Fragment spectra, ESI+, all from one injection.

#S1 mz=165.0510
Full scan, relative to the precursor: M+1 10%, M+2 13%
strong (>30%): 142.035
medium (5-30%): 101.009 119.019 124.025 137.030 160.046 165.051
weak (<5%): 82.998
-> Probably not a sample metabolite as such: magnesium adduct ion, MgC6H9N2O2+. RT = 1182 s Energy setting: 30.

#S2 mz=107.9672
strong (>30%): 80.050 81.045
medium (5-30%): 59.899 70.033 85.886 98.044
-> No confident match or formula. RT = 1182 s Energy setting: 30.

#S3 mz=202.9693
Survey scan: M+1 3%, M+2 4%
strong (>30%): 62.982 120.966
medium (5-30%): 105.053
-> Probably not a sample metabolite as such: salt cluster ion, C2H6O6PNa2+. This scan alone may not settle the call. RT = 1180 s Energy setting: 30.

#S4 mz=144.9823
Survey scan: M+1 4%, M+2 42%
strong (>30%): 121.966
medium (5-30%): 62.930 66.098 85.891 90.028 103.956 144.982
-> Likely inorganic or metal-containing ion. RT = 1180 s Energy setting: 30.

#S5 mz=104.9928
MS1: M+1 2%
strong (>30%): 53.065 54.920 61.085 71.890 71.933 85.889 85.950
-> Likely inorganic or metal-containing ion. RT = 1178 s Energy setting: 30.

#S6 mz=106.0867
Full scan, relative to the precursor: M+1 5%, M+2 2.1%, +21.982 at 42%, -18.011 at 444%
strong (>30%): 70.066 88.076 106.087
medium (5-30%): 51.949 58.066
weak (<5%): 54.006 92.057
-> [M+H]+ of C4H11NO2, probably Diethanolamine, OCCNCCO. Likely class: Organonitrogen compounds. RT = 1182 s Energy setting: 30.
Ranked candidates for C4H11NO2 [M+H]+: Diethanolamine, OCCNCCO 71%; something else 29%
Peaks: 58.066: C3H8N+ (loss of CH4O2); 70.066: C4H8N+ (loss of 2 H2O); 88.076: C4H10NO+ (loss of H2O); 106.087: C4H12NO2+ (precursor)

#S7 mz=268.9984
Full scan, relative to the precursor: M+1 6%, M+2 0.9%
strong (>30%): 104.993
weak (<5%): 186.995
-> Probably not a sample metabolite as such: salt cluster ion, C6H9O6Na4+. RT = 1179 s Energy setting: 30.

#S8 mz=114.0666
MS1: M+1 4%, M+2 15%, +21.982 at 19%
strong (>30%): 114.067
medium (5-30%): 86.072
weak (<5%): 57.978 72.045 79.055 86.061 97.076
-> [M+H]+ of C4H7N3O; a weak lead is Creatinine, CN1CC(=O)NC1=N or something close to it. RT = 1183 s Energy setting: 30.
Ranked candidates: Creatinine, CN1CC(=O)NC1=N as [M+H]+ 37%; Creatine, CN(CC(=O)O)C(=N)N as [M+H-H2O]+ 7%; something else 56%
Peaks: 72.045: C3H6NO+ (loss of CH2N2); 86.072: C3H8N3+ (loss of CO); 114.067: C4H8N3O+ (precursor)

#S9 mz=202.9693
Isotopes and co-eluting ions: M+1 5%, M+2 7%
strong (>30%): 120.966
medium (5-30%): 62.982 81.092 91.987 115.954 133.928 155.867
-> Likely inorganic or metal-containing ion. RT = 1184 s Energy setting: 30.

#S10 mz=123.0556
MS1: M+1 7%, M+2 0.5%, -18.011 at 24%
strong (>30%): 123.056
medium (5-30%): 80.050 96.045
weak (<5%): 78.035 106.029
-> [M+H]+ of C6H6N2O; best candidate, uncertain: Nicotinamide, NC(=O)c1cccnc1. Likely class: Pyridines and derivatives. RT = 1178 s Energy setting: 30.
Ranked candidates for C6H6N2O [M+H]+: Nicotinamide, NC(=O)c1cccnc1 65%; something else 35%
Peaks: 78.035: C5H4N+ (loss of CH3NO); 80.050: C5H6N+ (loss of HNCO); 96.045: C5H6NO+ (loss of HCN); 106.029: C6H4NO+ (loss of NH3); 123.056: C6H7N2O+ (precursor)

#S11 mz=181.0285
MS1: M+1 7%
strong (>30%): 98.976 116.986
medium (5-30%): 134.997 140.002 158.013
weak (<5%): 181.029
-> Probably not a sample metabolite as such: calcium adduct ion, CaC6H9N2O2+. RT = 1176 s Energy setting: 30.

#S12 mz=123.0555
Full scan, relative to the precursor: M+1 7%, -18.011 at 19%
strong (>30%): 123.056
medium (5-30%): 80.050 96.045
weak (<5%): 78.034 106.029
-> [M+H]+ of C6H6N2O; best candidate, uncertain: Nicotinamide, NC(=O)c1cccnc1. Likely class: Pyridines and derivatives. RT = 1181 s Energy setting: 30.
Ranked candidates for C6H6N2O [M+H]+: Nicotinamide, NC(=O)c1cccnc1 65%; something else 35%
Peaks: 78.034: C5H4N+ (loss of CH3NO); 80.050: C5H6N+ (loss of HNCO); 96.045: C5H6NO+ (loss of HCN); 106.029: C6H4NO+ (loss of NH3); 123.056: C6H7N2O+ (precursor)

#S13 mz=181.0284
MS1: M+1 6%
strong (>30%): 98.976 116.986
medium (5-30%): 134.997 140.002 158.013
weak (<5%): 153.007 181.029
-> Probably not a sample metabolite as such: calcium adduct ion, CaC6H9N2O2+. RT = 1183 s Energy setting: 30.

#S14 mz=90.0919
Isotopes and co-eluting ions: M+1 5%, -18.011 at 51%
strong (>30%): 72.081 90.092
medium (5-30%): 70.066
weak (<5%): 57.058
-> C4H12NO+; most likely C4H11NO as [M+H]+. No structure assigned. RT = 1183 s Energy setting: 30.
Ranked candidates for C4H11NO [M+H]+: Dimethylethanolamine, CN(C)CCO 48%; 2-(ethylamino)ethanol, CCNCCO 4%; something else 48%
Peaks: 72.081: C4H10N+ (loss of H2O); 90.092: C4H12NO+ (precursor)

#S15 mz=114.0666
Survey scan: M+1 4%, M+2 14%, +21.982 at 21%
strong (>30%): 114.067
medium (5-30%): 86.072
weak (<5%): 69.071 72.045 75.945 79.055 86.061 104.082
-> [M+H]+ of C4H7N3O; a weak lead is Creatinine, CN1CC(=O)NC1=N or something close to it. Likely class: Carboxylic acids and derivatives. RT = 1179 s Energy setting: 30.
Ranked candidates: Creatinine, CN1CC(=O)NC1=N as [M+H]+ 37%; Creatine, CN(CC(=O)O)C(=N)N as [M+H-H2O]+ 7%; something else 56%
Peaks: 72.045: C3H6NO+ (loss of CH2N2); 86.072: C3H8N3+ (loss of CO); 114.067: C4H8N3O+ (precursor)

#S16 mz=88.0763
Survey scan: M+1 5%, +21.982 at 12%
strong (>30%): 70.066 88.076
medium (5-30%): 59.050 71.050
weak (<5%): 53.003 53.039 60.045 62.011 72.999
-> C4H10NO+; most likely C4H9NO as [M+H]+. No structure assigned. RT = 1179 s Energy setting: 30.
Ranked candidates for C4H9NO [M+H]+: 3-aminobut-3-en-2-ol, C=C(N)C(C)O 12%; 1-aminobut-3-en-1-ol, C=CCC(N)O 4%; 2-methylazetidin-2-ol, CC1(O)CCN1 4%; something else 80%
Peaks: 53.039: C4H5+ (loss of H2O + NH3); 59.050: C3H7O+ (loss of CH3N); 70.066: C4H8N+ (loss of H2O); 71.050: C4H7O+ (loss of NH3); 88.076: C4H10NO+ (precursor)

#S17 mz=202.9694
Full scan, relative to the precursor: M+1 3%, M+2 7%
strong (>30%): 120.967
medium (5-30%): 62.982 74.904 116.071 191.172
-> Likely inorganic or metal-containing ion. RT = 1175 s Energy setting: 30.

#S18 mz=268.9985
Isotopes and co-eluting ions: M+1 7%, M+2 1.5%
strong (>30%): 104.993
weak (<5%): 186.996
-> Probably not a sample metabolite as such: salt cluster ion, C6H9O6Na4+. RT = 1175 s Energy setting: 30.

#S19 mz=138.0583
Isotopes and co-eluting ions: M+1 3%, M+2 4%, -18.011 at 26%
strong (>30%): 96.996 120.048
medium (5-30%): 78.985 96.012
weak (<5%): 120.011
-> Losses from the precursor: H2O to 120.048, C3H9N to 78.985. RT = 1181 s Energy setting: 30.

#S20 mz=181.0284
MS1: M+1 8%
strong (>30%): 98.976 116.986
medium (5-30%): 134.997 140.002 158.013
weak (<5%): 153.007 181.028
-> Probably not a sample metabolite as such: calcium adduct ion, CaC6H9N2O2+. RT = 1179 s Energy setting: 30.

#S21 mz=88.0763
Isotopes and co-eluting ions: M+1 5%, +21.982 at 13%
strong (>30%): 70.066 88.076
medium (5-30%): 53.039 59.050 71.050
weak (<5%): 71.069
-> C4H10NO+; most likely C4H9NO as [M+H]+. No structure assigned. RT = 1182 s Energy setting: 30.
Ranked candidates for C4H9NO [M+H]+: 3-aminobut-3-en-2-ol, C=C(N)C(C)O 12%; 1-aminobut-3-en-1-ol, C=CCC(N)O 4%; 2-methylazetidin-2-ol, CC1(O)CCN1 4%; something else 80%
Peaks: 53.039: C4H5+ (loss of H2O + NH3); 59.050: C3H7O+ (loss of CH3N); 70.066: C4H8N+ (loss of H2O); 71.050: C4H7O+ (loss of NH3); 88.076: C4H10NO+ (precursor)

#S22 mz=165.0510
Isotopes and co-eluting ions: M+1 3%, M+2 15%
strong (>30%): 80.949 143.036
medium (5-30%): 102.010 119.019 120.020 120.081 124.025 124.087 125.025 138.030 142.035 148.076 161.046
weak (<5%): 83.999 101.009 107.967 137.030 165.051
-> Probably not a sample metabolite as such: magnesium adduct ion, MgC6H9N2O2+. This scan alone may not settle the call. RT = 1179 s Energy setting: 30.

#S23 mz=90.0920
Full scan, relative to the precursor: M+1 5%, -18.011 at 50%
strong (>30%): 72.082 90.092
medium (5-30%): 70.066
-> C4H12NO+; most likely C4H11NO as [M+H]+. No structure assigned. RT = 1176 s Energy setting: 30.
Ranked candidates for C4H11NO [M+H]+: Dimethylethanolamine, CN(C)CCO 48%; 2-(ethylamino)ethanol, CCNCCO 4%; something else 48%
Peaks: 72.082: C4H10N+ (loss of H2O); 90.092: C4H12NO+ (precursor)

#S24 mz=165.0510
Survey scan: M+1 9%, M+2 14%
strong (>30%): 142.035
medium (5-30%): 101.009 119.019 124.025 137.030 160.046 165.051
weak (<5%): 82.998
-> Probably not a sample metabolite as such: magnesium adduct ion, MgC6H9N2O2+. RT = 1178 s Energy setting: 30.

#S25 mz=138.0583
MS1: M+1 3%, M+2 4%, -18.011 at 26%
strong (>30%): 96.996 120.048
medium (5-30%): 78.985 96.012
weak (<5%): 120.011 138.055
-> Losses from the precursor: H2O to 120.048, C3H9N to 78.985. RT = 1177 s Energy setting: 30.

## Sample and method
Organism or sample type: Mus musculus
MS platform: Thermo Q Exactive HF-X Orbitrap
Study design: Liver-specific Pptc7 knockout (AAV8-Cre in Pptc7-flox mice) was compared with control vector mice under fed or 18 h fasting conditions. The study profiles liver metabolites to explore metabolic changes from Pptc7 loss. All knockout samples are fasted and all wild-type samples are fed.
Treatment: fed (control)
Method: HILIC positive mode
Material: Liver
Genotype: wild type
Extract: acetonitrile/methanol/water 4/4/2
Data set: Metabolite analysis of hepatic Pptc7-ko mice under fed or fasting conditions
